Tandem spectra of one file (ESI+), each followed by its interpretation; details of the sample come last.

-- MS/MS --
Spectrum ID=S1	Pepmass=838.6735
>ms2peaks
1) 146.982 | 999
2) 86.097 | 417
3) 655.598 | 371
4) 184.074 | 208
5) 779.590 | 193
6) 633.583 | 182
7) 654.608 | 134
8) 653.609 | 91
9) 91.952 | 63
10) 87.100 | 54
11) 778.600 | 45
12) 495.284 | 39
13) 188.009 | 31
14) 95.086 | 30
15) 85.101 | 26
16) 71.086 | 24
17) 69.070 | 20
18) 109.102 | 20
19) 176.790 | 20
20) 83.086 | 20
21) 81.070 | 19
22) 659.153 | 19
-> Ion formula probably C46H94N3NaO6P+. Another ion of the same compound would help confirm this. The spectrum may be mixed. RT 903 s. Collision energy 27.5.
Fragment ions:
  146.982 = C2H5NaO4P+
  86.097 = C5H12N+

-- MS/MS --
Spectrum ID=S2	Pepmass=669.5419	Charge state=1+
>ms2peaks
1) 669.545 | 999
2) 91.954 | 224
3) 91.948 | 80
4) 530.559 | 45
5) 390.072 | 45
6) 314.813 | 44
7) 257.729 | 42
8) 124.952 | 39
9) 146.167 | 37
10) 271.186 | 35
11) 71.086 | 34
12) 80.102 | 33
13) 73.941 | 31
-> Likely inorganic or metal-containing ion. RT 903 s. Collision energy 27.5.

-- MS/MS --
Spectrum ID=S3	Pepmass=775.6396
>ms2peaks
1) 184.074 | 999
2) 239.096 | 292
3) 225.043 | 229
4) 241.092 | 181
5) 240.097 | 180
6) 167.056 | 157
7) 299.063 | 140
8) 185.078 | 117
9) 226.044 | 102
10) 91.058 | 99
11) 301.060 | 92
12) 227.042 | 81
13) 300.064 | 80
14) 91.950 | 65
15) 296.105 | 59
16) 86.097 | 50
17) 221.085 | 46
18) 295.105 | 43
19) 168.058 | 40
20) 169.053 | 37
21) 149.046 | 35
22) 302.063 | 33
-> Composition C44H89NO7P+; not identified further. The selected precursor is its M+1 isotope peak. The spectrum may be mixed. RT 903 s. Collision energy 27.5.

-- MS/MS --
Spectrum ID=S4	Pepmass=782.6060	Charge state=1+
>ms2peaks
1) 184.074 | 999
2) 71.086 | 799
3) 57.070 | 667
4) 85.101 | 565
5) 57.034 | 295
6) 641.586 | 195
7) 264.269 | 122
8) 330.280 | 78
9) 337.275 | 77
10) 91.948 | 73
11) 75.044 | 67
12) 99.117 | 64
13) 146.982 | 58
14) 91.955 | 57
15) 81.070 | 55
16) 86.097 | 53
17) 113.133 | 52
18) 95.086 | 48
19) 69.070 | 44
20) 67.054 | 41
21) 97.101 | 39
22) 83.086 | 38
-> Losses from the precursor: C2H8NO4P to 641.586. Small ions: 113.133 C8H17+, 99.117 C7H15+, 86.097 C5H12N+, 85.101 C6H13+, 81.070 C6H9+, 75.044 C3H7O2+, 71.086 C5H11+, 57.070 C4H9+, 57.034 C3H5O+. RT 905 s. Collision energy 27.5.

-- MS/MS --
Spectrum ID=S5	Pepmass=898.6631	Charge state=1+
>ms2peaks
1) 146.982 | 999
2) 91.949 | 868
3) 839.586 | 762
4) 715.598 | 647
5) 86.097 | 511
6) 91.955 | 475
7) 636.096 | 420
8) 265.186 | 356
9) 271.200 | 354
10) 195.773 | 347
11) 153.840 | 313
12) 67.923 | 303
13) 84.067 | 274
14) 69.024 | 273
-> Ion formula probably C52H94NNaO7P+. This scan alone may not settle the call. Much of the strong signal is not assigned to this ion. RT 906 s. Collision energy 27.5.

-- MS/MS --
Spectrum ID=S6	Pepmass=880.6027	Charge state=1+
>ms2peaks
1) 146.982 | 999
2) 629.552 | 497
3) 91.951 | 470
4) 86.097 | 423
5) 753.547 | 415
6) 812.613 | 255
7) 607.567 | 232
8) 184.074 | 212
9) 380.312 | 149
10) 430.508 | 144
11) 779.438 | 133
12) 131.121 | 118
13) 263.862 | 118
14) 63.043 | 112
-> Small ions: 86.097 C5H12N+, 63.043 C2H7O2+. RT 913 s. Collision energy 27.5.

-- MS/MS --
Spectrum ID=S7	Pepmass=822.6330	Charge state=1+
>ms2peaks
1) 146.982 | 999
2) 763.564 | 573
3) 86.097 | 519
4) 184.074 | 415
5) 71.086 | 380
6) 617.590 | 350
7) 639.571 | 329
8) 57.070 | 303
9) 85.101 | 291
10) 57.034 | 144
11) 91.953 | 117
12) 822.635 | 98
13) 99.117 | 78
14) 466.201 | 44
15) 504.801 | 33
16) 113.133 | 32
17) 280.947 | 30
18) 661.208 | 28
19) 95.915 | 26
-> A weak lead: PC O-38:2, C46H90NO7P, [M+Na]+. RT 915 s. Collision energy 27.5.
Fragment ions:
  822.635 = C46H90NNaO7P+ precursor
  763.564 = C43H81NaO7P+ (loss of C3H9N)
  146.982 = C2H5NaO4P+
  99.117 = C7H15+
  86.097 = C5H12N+
  85.101 = C6H13+
  71.086 = C5H11+
  57.070 = C4H9+
  57.034 = C3H5O+

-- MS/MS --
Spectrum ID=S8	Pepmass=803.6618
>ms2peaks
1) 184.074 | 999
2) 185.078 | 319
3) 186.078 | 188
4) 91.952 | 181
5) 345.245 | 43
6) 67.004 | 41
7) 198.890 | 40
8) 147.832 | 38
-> Ion formula probably C45H92N2O7P+. RT 915 s. Collision energy 27.5.
Fragment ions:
  184.074 = C5H15NO4P+
  67.004 = H3O4+

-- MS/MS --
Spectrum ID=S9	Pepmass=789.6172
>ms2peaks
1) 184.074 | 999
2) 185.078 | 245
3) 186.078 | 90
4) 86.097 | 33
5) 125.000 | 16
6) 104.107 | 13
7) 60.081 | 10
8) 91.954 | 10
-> Likely the lipid PC 36:1 (C44H86NO8P, [M+H]+). The selected precursor is its M+1 isotope peak. The spectrum may be mixed. RT 916 s. Collision energy 27.5.

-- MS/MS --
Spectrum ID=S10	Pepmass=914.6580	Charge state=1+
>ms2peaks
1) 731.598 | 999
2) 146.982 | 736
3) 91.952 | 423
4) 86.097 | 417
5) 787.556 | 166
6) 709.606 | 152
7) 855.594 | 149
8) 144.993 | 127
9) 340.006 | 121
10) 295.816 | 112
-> A weak lead: PC 44:5, C52H94NO8P, [M+Na]+. Another ion of the same compound would help confirm this. RT 918 s. Collision energy 27.5.
Fragment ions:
  855.594 = C49H85NaO8P+ (loss of C3H9N)
  787.556 = C44H79NNaO7P+•
  146.982 = C2H5NaO4P+
  144.993 = C4H4NO3P+•
  86.097 = C5H12N+

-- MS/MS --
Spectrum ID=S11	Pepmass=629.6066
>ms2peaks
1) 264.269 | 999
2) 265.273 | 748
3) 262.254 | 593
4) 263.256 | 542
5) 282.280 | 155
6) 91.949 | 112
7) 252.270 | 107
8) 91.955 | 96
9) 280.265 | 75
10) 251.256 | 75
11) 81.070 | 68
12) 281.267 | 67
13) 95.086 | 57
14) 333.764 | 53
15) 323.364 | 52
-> Likely the lipid Cer 42:3;O2 (C42H79NO3, [M+H-H2O]+). The selected precursor is its M+1 isotope peak. RT 918 s. Collision energy 27.5.

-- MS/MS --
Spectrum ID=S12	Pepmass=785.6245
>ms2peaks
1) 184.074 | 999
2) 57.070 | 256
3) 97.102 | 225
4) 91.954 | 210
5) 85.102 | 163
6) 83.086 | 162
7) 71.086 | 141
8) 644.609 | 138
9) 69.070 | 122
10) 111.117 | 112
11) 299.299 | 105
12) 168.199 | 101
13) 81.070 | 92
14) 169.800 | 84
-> Losses from the precursor: C2H8NO4P to 644.609. Small ions: 111.117 C8H15+, 97.102 C7H13+, 85.102 C6H13+, 83.086 C6H11+, 81.070 C6H9+, 71.086 C5H11+, 69.070 C5H9+, 57.070 C4H9+. RT 919 s. Collision energy 27.5.

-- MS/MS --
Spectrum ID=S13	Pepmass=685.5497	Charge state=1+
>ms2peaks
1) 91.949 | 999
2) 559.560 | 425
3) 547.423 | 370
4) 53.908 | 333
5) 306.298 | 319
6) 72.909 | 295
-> Likely inorganic or metal-containing ion. RT 919 s. Collision energy 27.5.

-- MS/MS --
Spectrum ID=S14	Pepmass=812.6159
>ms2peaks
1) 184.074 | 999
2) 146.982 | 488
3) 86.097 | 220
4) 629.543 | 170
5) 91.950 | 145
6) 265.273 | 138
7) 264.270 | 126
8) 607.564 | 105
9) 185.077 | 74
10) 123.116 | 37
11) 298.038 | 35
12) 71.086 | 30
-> Ion C46H87NO8P+, likely [M+H]+ of C46H86NO8P; structure open. Likely class: Glycerophospholipids. This scan alone may not settle the call. RT 922 s. Collision energy 27.5.
Fragment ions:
  264.270 = C18H34N+
  184.074 = C5H15NO4P+
  86.097 = C5H12N+

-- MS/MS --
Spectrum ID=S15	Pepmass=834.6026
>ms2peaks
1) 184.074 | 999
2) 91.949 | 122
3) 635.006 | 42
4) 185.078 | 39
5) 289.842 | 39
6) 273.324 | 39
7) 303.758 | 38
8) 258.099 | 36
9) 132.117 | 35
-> Ion C48H85NO8P+, likely [M+H]+ of C48H84NO8P; structure open. Likely class: Glycerophospholipids. The spectrum may be mixed. RT 925 s. Collision energy 27.5.
Fragment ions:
  184.074 = C5H15NO4P+

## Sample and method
Organism or sample type: Mus musculus
Instrument: Thermo Q Exactive Orbitrap
Treatment: dimethyl fumarate
Medium: control diet
Material: blood plasma
Sample: diet: ctrl; sample source: Plasma; chromatography: Reversed phase; Thermo Acclaim C30 (150 x 2.1mm,3um)
Dataset: Diet modulates the protective effects of dimethyl fumarate mediated by the immunometabolic neutrophil receptor HCA2 - Lipidomics
Repository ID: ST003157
